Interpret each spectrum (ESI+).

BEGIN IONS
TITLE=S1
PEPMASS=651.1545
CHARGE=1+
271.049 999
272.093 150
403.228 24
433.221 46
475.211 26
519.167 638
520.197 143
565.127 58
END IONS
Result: Best ion formula, uncertain: C29H31O17+. This scan alone may not settle the call. Some main peaks are unassigned, so the spectrum may be mixed. Retention 47.7 min. Collision energy 35.

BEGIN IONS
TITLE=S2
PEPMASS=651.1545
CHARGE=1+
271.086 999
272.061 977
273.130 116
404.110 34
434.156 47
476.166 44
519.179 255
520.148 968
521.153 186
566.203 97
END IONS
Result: Best ion formula, uncertain: C29H31O17+. This scan alone may not settle the call. Some main peaks are unassigned, so the spectrum may be mixed. Retention 47.7 min. Collision energy 35.

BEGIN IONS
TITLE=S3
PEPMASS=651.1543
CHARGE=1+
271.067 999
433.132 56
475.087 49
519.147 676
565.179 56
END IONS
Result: Best ion formula, uncertain: C29H31O17+. This scan alone may not settle the call. Retention 47.7 min. Collision energy 35.

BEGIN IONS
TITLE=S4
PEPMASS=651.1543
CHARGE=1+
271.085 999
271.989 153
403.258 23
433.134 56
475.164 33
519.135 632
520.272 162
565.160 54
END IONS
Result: Best ion formula, uncertain: C29H31O17+. This scan alone may not settle the call. Some main peaks are unassigned, so the spectrum may be mixed. Retention 47.7 min. Collision energy 35.

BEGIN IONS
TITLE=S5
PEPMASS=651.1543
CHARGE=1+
271.067 999 C8H15O10+
272.052 968 C11H12O8+•
273.076 126 C15H13O5+
433.153 27
434.125 54
476.152 56
519.364 351
520.205 923
521.269 168
566.226 94
END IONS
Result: Best ion formula, uncertain: C29H31O17+. This scan alone may not settle the call. Estimated probability 0.70. Retention 47.7 min. Collision energy 35.
Ranked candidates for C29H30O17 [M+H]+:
Malonylapiin, O=C(O)CC(=O)OCC1OC(Oc2cc(O)c3c(=O)cc(-c4ccc(O)cc4)oc3c2)C(OC2OCC(O)(CO)C2O)C(O)C1O 0.17
not listed 0.83

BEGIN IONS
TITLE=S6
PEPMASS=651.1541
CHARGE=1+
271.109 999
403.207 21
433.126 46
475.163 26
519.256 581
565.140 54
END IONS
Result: Best ion formula, uncertain: C29H31O17+. This scan alone may not settle the call. Retention 47.7 min. Collision energy 35.

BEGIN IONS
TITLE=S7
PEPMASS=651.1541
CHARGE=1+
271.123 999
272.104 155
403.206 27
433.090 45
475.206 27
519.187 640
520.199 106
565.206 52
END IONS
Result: Best ion formula, uncertain: C29H31O17+. This scan alone may not settle the call. Some main peaks are unassigned, so the spectrum may be mixed. Retention 47.7 min. Collision energy 35.

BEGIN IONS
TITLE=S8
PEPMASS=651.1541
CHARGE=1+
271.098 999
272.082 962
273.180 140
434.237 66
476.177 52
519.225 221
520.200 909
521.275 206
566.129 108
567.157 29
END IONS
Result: Best ion formula, uncertain: C29H31O17+. This scan alone may not settle the call. Retention 47.7 min. Collision energy 35.

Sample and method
Listed for the study as a whole: Petroselinum crispum, blank sample
MS platform: LTQ-FT (Thermo Fisher Scientific)
Run details: cultivar: Paramount; treatment: cultivation shelf grown, 15N labeled; tissue: shoot; organism: Petroselinum crispum
Project: LC-MS analysis of parsley
